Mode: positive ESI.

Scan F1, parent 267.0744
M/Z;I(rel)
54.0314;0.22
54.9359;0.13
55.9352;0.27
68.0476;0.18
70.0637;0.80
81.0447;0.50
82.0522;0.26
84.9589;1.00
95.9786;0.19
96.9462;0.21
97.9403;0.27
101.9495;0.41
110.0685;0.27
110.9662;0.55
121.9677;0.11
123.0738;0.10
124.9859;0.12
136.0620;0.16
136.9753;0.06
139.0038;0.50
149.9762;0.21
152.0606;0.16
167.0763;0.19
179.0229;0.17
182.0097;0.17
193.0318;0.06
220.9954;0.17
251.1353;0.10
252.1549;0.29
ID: Tentative composition C10H16N2NaO3S+. This scan alone may not settle the call. RT = 0.5 min.
Ranked candidates for C10H16N2O3S [M+Na]+: Cyclo(L-Pro-OMet), C[S+]([O-])CCC1NC(=O)C2CCCN2C1=O (26%); not listed (74%)
Peak formulas, by exact mass: 193.0318 C10H9O2S+ (loss of H7N2NaO); 179.0229 C6H8N2NaOS+ (loss of C4H8O2); 81.0447 C4H5N2+ (loss of C6H11NaO3S); 70.0637 C4H8N+ (loss of C6H8NNaO3S); 68.0476 C2H7NNa+ (loss of C8H9NO3S); 54.0314 CH5NNa+

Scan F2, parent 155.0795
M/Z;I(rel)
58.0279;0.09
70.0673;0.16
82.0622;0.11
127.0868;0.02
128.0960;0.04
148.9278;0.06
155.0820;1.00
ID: Tentative composition C7H11N2O2+. This scan alone may not settle the call. RT = 0.4 min

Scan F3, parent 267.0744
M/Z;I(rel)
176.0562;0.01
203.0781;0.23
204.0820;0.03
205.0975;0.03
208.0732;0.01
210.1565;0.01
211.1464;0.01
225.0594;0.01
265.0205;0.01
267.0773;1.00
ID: Tentative composition C10H16N2NaO3S+. This scan alone may not settle the call. RT = 0.4 min.
Ranked candidates for C10H16N2O3S [M+Na]+: Cyclo(L-Pro-OMet), C[S+]([O-])CCC1NC(=O)C2CCCN2C1=O (26%); not listed (74%)
Peak formulas, by exact mass: 267.0773 C10H16N2NaO3S+ (precursor); 203.0781 C9H12N2NaO2+ (loss of CH4OS)

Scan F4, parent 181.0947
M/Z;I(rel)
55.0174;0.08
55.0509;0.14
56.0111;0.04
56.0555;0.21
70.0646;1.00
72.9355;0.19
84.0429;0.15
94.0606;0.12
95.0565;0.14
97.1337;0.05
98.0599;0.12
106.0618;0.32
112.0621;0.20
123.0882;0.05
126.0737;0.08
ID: The ion is C9H13N2O2+. This scan alone may not settle the call. RT = 0.4 min.
Peak formulas, by exact mass: 98.0599 C5H8NO+ (loss of C4H5NO); 84.0429 C4H6NO+ (loss of C5H7NO); 70.0646 C4H8N+ (loss of C5H5NO2); 55.0174 C3H3O+ (loss of C6H10N2O)

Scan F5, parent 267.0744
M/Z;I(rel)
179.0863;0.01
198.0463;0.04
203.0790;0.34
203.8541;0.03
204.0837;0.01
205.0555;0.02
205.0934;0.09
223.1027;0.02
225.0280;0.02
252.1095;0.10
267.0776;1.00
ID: Tentative composition C10H16N2NaO3S+. This scan alone may not settle the call. RT = 0.4 min.
Ranked candidates for C10H16N2O3S [M+Na]+: Cyclo(L-Pro-OMet), C[S+]([O-])CCC1NC(=O)C2CCCN2C1=O (26%); not listed (74%)
Peak formulas, by exact mass: 267.0776 C10H16N2NaO3S+ (precursor); 225.0280 C7H10N2NaO3S+ (loss of C3H6); 223.1027 C9H16N2NaO3+ (loss of CS); 205.0934 C9H14N2NaO2+ (loss of CH2OS); 203.0790 C9H12N2NaO2+ (loss of CH4OS)

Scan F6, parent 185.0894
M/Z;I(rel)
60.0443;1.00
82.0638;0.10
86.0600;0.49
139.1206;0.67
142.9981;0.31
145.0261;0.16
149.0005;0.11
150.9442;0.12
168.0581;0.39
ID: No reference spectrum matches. No confident formula. By mass alone: 86.0600 C4H8NO+, 60.0443 C2H6NO+. RT = 0.5 min

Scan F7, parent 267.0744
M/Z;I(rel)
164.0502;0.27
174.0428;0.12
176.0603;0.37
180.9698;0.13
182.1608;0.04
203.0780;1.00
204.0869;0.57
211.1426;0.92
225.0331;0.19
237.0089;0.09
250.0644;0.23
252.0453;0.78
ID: Tentative composition C10H16N2NaO3S+. This scan alone may not settle the call. RT = 0.4 min.
Ranked candidates for C10H16N2O3S [M+Na]+: Cyclo(L-Pro-OMet), C[S+]([O-])CCC1NC(=O)C2CCCN2C1=O (26%); not listed (74%)
Peak formulas, by exact mass: 203.0780 C9H12N2NaO2+ (loss of CH4OS); 164.0502 C7H11NNaS+ (loss of C3H5NO3)

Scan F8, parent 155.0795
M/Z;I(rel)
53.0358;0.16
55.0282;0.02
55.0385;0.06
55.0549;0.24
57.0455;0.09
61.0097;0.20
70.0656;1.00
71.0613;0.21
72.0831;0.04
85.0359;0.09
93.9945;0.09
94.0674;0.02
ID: C7H11N2O2+; most likely C7H10N2O2 as [M+H]+. No structure assigned. This scan alone may not settle the call. RT = 0.4 min.
Ranked candidates for C7H10N2O2 [M+H]+: Cyclo-prolylglycine, O=C1NCC(=O)N2CCCC12 (28%); 3-prop-2-enylpiperazine-2,5-dione, C=CCC1NC(=O)CNC1=O (11%); 3-propan-2-ylidenepiperazine-2,5-dione, CC(C)=C1NC(=O)CNC1=O (5%); not listed (56%)
Peak formulas, by exact mass: 71.0613 C3H7N2+ (loss of C4H4O2); 70.0656 C4H8N+ (loss of C3H3NO2); 57.0455 C2H5N2+ (loss of C5H6O2); 55.0549 C4H7+ (loss of C3H4N2O2)

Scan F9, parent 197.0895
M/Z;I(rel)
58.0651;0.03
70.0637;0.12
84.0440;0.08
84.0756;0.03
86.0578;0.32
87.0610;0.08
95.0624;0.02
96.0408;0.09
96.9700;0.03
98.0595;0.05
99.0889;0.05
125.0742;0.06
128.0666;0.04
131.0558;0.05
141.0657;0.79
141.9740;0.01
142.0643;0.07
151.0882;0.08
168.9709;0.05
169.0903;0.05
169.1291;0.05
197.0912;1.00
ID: The ion is C9H13N2O3+. This scan alone may not settle the call. RT = 0.4 min.
Ranked candidates: CC=C1NC(=O)C2CC(O)CN2C1=O as [M+H]+ (in silico) (10%); O=C1NC(CCO)C(=O)N2CC(O)CC12 as [M+H-H2O]+ (5%); not listed (85%)
Peak formulas, by exact mass: 197.0912 C9H13N2O3+ (precursor); 141.0657 C6H9N2O2+ (loss of C3H4O); 98.0595 C5H8NO+ (loss of C4H5NO2); 84.0440 C4H6NO+ (loss of C5H7NO2); 70.0637 C4H8N+ (loss of C5H5NO3); 58.0651 C3H8N+ (loss of C6H5NO3)

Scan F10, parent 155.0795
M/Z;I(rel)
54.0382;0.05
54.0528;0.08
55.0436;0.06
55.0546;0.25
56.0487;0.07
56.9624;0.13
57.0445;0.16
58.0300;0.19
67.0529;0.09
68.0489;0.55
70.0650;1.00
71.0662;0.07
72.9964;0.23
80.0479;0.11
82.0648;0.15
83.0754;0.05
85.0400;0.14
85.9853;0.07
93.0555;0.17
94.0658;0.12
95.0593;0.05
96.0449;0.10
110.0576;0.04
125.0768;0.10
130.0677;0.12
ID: C7H11N2O2+; most likely C7H10N2O2 as [M+H]+. No structure assigned. This scan alone may not settle the call. RT = 0.5 min.
Ranked candidates for C7H10N2O2 [M+H]+: Cyclo-prolylglycine, O=C1NCC(=O)N2CCCC12 (28%); 3-prop-2-enylpiperazine-2,5-dione, C=CCC1NC(=O)CNC1=O (11%); 3-propan-2-ylidenepiperazine-2,5-dione, CC(C)=C1NC(=O)CNC1=O (5%); not listed (56%)
Peak formulas, by exact mass: 96.0449 C5H6NO+ (loss of C2H5NO); 94.0658 C6H8N+ (loss of CH3NO2); 85.0400 C3H5N2O+ (loss of C4H6O); 82.0648 C5H8N+ (loss of C2H3NO2); 80.0479 C5H6N+ (loss of C2H5NO2); 70.0650 C4H8N+ (loss of C3H3NO2); 68.0489 C4H6N+ (loss of C3H5NO2); 67.0529 C5H7+ (loss of C2H4N2O2); 58.0300 C2H4NO+ (loss of C5H7NO); 57.0445 C2H5N2+ (loss of C5H6O2); 56.0487 C3H6N+ (loss of C4H5NO2); 55.0546 C4H7+ (loss of C3H4N2O2)

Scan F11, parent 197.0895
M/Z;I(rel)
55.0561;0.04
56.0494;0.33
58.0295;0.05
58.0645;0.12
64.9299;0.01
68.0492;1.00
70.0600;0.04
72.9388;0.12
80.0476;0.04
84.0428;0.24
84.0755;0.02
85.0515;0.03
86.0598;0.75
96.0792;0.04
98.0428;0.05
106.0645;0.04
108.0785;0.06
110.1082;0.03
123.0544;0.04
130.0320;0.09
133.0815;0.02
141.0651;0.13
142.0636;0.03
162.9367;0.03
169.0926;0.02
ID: C9H13N2O3+; most likely C9H12N2O3 as [M+H]+. No structure assigned. RT = 0.4 min.
Ranked candidates for C9H12N2O3 [M+H]+: C=CCN1C(=O)N2CCCC2(O)C1=O (4%); C=CCN1C(=O)C2CC(O)CN2C1=O (in silico) (3%); C=CC1NC(=O)C2CC(O)CN2C1=O (in silico) (3%); O=C1C2CC(O)CN2C(=O)N1C1CC1 (in silico) (3%); not listed (87%)
Peak formulas, by exact mass: 141.0651 C6H9N2O2+ (loss of C3H4O); 86.0598 C4H8NO+ (loss of C5H5NO2); 84.0428 C4H6NO+ (loss of C5H7NO2); 68.0492 C4H6N+ (loss of C5H7NO3); 58.0645 C3H8N+ (loss of C6H5NO3); 58.0295 C2H4NO+ (loss of C7H9NO2); 56.0494 C3H6N+ (loss of C6H7NO3)

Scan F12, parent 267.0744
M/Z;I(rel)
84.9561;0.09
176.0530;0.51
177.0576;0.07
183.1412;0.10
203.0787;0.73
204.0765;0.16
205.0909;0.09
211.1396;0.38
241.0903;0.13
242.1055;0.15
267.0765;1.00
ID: Tentative composition C10H16N2NaO3S+. This scan alone may not settle the call. RT = 0.4 min.
Ranked candidates for C10H16N2O3S [M+Na]+: Cyclo(L-Pro-OMet), C[S+]([O-])CCC1NC(=O)C2CCCN2C1=O (26%); not listed (74%)
Peak formulas, by exact mass: 267.0765 C10H16N2NaO3S+ (precursor); 203.0787 C9H12N2NaO2+ (loss of CH4OS); 176.0530 C10H10NS+ (loss of H6NNaO3)

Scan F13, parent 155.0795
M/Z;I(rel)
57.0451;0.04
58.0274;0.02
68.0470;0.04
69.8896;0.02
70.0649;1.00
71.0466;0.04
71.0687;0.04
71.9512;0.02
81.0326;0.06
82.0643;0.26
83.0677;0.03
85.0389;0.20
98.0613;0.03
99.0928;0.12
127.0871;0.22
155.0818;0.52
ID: Likely Cyclo-prolylglycine, O=C1NCC(=O)N2CCCC12 or a close isomer (C7H10N2O2, [M+H]+). RT = 0.5 min.
Ranked candidates for C7H10N2O2 [M+H]+: Cyclo-prolylglycine, O=C1NCC(=O)N2CCCC12 (89%); not listed (11%)
Peak formulas, by exact mass: 155.0818 C7H11N2O2+ (precursor); 127.0871 C6H11N2O+ (loss of CO); 99.0928 C5H11N2+ (loss of C2O2); 85.0389 C3H5N2O+ (loss of C4H6O); 82.0643 C5H8N+ (loss of C2H3NO2); 81.0326 C5H5O+ (loss of C2H6N2O); 70.0649 C4H8N+ (loss of C3H3NO2); 57.0451 C2H5N2+ (loss of C5H6O2)

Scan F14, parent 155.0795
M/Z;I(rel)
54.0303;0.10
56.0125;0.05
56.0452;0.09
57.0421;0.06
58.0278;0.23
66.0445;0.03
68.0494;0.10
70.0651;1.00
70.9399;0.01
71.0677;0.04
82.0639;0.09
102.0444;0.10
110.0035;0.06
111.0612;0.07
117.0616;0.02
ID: [M+H]+ of C7H10N2O2; a weak lead is Cyclo-prolylglycine, O=C1NCC(=O)N2CCCC12 or something close to it. Likely class: Carboxylic acids and derivatives. RT = 0.5 min.
Ranked candidates for C7H10N2O2 [M+H]+: Cyclo-prolylglycine, O=C1NCC(=O)N2CCCC12 (66%); 3-propylidenepiperazine-2,5-dione, CCC=C1NC(=O)CNC1=O (12%); not listed (22%)
Peak formulas, by exact mass: 82.0639 C5H8N+ (loss of C2H3NO2); 70.0651 C4H8N+ (loss of C3H3NO2); 68.0494 C4H6N+ (loss of C3H5NO2); 58.0278 C2H4NO+ (loss of C5H7NO); 56.0125 C2H2NO+ (loss of C5H9NO)

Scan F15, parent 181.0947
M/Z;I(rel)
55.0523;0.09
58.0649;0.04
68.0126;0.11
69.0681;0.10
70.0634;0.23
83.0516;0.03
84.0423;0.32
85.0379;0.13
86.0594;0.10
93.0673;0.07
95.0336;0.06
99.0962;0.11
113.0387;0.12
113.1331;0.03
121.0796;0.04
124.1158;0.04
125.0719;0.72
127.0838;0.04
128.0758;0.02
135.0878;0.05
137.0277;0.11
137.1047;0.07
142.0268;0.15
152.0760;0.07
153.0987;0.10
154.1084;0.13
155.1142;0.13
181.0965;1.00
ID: The ion is C9H13N2O2+. This scan alone may not settle the call. RT = 0.4 min.
Peak formulas, by exact mass: 181.0965 C9H13N2O2+ (precursor); 125.0719 C6H9N2O+ (loss of C3H4O); 86.0594 C4H8NO+ (loss of C5H5NO); 85.0379 C3H5N2O+ (loss of C6H8O); 70.0634 C4H8N+ (loss of C5H5NO2); 69.0681 C5H9+ (loss of C4H4N2O2); 68.0126 C3H2NO+ (loss of C6H11NO); 58.0649 C3H8N+ (loss of C6H5NO2)

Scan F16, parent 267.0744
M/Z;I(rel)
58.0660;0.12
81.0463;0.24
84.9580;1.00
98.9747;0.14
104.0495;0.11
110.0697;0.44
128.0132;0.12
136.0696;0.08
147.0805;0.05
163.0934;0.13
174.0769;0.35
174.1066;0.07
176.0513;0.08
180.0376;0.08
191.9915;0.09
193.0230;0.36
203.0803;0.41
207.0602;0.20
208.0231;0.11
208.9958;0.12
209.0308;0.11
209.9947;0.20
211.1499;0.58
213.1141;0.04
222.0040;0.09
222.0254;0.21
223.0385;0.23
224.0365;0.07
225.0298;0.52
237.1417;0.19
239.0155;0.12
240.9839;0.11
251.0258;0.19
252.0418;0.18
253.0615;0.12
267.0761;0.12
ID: Tentative composition C10H16N2NaO3S+. This scan alone may not settle the call. RT = 0.5 min

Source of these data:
Organism: Antarctic bacteria
Mass spectrometer: Agilent QTOF
Study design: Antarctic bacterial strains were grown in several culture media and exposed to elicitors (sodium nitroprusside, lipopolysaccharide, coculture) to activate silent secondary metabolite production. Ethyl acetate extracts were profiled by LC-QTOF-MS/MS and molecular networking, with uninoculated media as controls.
Treatment: sodium nitroprusside (SNP)
Medium: M1
Study: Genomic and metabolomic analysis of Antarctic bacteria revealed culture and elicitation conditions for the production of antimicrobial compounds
